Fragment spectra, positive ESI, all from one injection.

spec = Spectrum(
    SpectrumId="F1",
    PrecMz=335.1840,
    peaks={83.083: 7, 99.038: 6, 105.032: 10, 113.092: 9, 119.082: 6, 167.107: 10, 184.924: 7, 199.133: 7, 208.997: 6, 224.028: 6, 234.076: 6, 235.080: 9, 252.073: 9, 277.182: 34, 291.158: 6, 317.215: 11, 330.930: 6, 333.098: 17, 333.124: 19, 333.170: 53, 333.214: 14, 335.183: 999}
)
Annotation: Ion formula probably C17H28NaO5+. Another ion of the same compound would help confirm this. RT 3.3 min.

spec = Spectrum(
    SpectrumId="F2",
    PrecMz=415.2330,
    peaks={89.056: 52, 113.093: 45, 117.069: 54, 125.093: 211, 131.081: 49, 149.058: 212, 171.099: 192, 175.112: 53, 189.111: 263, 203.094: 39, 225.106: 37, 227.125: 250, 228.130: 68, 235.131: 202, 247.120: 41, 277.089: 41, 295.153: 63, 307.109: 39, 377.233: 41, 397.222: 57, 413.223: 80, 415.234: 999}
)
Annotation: Ion formula probably C21H35O8+. RT 3.5 min.
Fragment ions: 117.069: C9H9+ | 149.058: C9H9O2+ | 171.099: C9H15O3+ | 175.112: C12H15O+ | 189.111: C9H17O4+ | 227.125: C12H19O4+ | 235.131: C14H19O3+ | 277.089: C11H17O8+ | 295.153: C16H23O5+ | 397.222: C21H33O7+ (H2O lost) | 415.234: C21H35O8+ precursor

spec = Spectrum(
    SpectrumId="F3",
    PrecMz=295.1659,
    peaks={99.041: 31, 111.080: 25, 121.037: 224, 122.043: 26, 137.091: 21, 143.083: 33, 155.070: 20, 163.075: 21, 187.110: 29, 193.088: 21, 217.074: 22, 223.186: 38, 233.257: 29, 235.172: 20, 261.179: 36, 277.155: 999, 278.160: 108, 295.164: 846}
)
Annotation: Mass differences fit H2O to 277.155. Formula candidates: C15H23N2O4+ (73% of fragment height). Top candidate: [M+H]+ of C15H22N2O4. RT 2.9 min.

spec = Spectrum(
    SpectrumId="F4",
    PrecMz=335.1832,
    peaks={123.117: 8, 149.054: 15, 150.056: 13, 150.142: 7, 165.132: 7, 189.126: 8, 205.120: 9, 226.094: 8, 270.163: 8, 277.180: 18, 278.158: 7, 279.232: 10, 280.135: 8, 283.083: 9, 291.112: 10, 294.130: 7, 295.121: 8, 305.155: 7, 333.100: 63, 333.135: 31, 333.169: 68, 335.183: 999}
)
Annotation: Ion formula probably C17H28NaO5+. Another ion of the same compound would help confirm this. RT 3.2 min.

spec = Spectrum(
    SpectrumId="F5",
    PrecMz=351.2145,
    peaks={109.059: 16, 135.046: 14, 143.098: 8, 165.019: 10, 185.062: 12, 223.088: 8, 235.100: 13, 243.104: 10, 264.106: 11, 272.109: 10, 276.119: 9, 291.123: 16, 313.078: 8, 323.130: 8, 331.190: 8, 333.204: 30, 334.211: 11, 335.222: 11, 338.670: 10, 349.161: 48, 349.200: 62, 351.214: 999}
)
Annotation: Ion formula probably C18H32NaO5+. A better scan would help confirm this. RT 3.2 min.

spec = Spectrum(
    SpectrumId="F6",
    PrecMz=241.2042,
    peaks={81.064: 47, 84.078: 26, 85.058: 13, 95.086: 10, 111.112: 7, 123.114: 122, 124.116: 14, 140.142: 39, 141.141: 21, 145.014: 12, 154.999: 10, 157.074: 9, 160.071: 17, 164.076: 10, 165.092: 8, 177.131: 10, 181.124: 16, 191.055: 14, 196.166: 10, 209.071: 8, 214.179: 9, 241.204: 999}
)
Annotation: Unassigned. RT 3.1 min.

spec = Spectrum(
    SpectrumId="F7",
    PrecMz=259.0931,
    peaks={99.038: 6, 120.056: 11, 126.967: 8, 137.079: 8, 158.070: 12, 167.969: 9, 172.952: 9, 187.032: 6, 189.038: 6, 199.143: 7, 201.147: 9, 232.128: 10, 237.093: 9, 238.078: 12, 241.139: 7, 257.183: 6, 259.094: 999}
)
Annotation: Ion formula probably C13H16NaO4+. A better scan would help confirm this. RT 3.5 min.

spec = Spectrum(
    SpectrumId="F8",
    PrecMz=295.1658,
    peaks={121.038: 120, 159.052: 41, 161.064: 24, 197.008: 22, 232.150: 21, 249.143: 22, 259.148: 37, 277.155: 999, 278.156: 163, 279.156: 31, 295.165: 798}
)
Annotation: Mass differences fit H2O to 277.155. Formula candidates: C15H23N2O4+ (55% of fragment height). Top candidate: [M+H]+ of C15H22N2O4. If C15H23N2O4+: main product ions: 277.155 C15H21N2O3+, 121.038 C6H5N2O+. RT 3.0 min.

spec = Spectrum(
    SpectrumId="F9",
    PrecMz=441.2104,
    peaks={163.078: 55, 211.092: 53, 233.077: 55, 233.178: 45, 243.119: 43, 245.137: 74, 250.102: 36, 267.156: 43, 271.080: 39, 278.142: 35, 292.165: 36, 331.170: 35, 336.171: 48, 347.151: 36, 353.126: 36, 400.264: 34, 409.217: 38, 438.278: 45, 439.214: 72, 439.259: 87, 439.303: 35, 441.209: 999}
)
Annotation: Ion formula probably C20H34NaO9+. A better scan would help confirm this. RT 3.3 min.

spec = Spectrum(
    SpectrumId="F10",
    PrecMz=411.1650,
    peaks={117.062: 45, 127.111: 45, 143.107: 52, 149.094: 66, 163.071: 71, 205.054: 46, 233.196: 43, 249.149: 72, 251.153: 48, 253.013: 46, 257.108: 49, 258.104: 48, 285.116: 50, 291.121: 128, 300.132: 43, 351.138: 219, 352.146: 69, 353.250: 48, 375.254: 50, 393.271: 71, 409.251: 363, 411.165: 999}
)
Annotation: Ion formula probably C18H28NaO9+. A better scan would help confirm this. RT 3.3 min.

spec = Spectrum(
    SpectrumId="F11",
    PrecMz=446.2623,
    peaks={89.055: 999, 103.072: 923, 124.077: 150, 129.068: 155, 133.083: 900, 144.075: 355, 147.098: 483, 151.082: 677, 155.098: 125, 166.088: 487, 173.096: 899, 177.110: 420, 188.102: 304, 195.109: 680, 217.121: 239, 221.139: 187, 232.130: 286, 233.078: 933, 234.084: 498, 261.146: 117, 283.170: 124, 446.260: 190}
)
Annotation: Fragments with one fitting formula: 144.075 C5H10N3O2+, 124.077 C7H10NO+. RT 3.0 min.

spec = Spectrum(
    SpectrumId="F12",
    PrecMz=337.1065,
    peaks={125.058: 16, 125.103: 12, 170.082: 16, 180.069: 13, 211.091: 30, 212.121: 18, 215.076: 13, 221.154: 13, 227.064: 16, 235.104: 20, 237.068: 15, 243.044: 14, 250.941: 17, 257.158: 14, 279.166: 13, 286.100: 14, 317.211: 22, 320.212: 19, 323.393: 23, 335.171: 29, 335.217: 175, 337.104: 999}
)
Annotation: Ion formula probably C18H18NaO5+. Another ion of the same compound would help confirm this. RT 3.5 min.

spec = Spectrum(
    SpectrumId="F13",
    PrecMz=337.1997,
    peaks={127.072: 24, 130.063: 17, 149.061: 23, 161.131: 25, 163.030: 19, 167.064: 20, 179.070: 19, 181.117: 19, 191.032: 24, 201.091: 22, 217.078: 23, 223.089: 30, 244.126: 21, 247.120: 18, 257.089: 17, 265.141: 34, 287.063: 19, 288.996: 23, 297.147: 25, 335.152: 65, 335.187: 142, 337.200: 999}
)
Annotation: Ion formula probably C17H30NaO5+. This spectrum alone may not be enough to confirm it. RT 3.2 min.

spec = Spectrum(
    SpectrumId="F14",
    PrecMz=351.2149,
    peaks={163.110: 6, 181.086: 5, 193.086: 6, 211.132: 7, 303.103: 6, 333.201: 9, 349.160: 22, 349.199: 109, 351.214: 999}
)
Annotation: Ion C18H32NaO5+, likely [M+Na]+ of C18H32O5; structure open. RT 3.2 min.

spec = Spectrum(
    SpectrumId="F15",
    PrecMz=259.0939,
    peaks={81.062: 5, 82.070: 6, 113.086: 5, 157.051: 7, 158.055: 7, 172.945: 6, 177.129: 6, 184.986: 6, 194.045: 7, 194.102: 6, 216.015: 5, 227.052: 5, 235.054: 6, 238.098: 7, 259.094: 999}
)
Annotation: Ion formula probably C13H16NaO4+. A better scan would help confirm this. RT 3.5 min.

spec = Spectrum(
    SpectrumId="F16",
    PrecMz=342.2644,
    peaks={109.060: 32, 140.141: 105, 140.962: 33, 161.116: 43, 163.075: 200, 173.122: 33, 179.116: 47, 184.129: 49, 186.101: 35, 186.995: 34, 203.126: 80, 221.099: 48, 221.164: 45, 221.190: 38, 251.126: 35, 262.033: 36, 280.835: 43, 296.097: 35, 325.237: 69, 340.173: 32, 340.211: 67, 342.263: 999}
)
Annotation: Mass differences fit NH3 to 325.237. Formula candidates: C19H36NO4+ (43% of fragment height). If C19H36NO4+: fragment formulas: 325.237 C19H33O4+, 221.190 C15H25O+, 203.126 C10H19O4+, 163.075 C10H11O2+, 161.116 C8H17O3+. RT 3.1 min.

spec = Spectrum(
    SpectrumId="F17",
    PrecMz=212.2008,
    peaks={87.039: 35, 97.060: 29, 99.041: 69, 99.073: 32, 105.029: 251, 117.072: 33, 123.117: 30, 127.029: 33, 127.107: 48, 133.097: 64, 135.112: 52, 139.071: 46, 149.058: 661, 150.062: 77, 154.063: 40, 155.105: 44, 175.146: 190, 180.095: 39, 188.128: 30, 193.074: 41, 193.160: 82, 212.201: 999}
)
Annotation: Ion formula probably C13H26NO+. May be an in-source fragment. Much of the strong signal is not assigned to this ion. RT 3.3 min.

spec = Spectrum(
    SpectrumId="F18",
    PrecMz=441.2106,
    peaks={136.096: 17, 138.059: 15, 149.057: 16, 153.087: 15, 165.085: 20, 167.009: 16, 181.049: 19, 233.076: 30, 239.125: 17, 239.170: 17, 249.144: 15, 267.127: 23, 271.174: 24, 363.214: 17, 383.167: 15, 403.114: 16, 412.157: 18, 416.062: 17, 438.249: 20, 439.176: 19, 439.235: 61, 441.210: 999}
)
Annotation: Ion formula probably C20H34NaO9+. A better scan would help confirm this. RT 3.3 min.

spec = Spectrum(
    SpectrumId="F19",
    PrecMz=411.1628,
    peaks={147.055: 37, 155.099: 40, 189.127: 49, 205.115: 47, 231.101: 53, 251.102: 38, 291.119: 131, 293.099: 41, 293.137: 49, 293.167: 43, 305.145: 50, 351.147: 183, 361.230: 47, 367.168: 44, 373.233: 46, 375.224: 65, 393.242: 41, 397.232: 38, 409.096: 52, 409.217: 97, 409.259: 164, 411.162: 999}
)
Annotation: Ion formula probably C18H28NaO9+. A better scan would help confirm this. RT 3.3 min.

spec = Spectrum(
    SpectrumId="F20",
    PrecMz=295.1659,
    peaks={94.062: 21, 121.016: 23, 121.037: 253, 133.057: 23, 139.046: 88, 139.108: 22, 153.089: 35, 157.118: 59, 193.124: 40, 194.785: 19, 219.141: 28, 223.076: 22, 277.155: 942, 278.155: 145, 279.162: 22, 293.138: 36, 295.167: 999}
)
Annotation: Ion C15H23N2O4+, likely [M+H]+ of C15H22N2O4; structure open. A better scan would help confirm this. Confidence 0.81. RT 2.8 min.
Fragment ions: 121.037: C6H5N2O+ | 277.155: C15H21N2O3+ (H2O lost) | 295.167: C15H23N2O4+ precursor

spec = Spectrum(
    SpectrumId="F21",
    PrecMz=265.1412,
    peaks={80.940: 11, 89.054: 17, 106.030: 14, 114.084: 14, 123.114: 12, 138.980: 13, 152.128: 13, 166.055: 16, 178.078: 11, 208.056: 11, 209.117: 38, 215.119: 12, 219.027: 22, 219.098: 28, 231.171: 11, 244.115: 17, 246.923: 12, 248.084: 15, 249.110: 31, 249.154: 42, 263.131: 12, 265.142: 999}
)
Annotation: The ion is C15H21O4+. A better scan would help confirm this. RT 2.9 min.

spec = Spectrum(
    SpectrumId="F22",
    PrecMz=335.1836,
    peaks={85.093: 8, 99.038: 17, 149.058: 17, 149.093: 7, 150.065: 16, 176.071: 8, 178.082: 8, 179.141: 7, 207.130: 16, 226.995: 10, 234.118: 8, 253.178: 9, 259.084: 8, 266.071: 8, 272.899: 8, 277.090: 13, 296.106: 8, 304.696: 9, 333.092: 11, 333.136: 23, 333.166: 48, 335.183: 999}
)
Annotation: Ion formula probably C17H28NaO5+. Another ion of the same compound would help confirm this. RT 3.3 min.

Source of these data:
Source: Homo sapiens
Instrument: maXis
Study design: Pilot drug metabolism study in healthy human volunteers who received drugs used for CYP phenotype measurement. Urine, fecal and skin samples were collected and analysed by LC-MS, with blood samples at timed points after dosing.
This injection: material: skin; clinical group: healthy
Project: DrugMetabolism
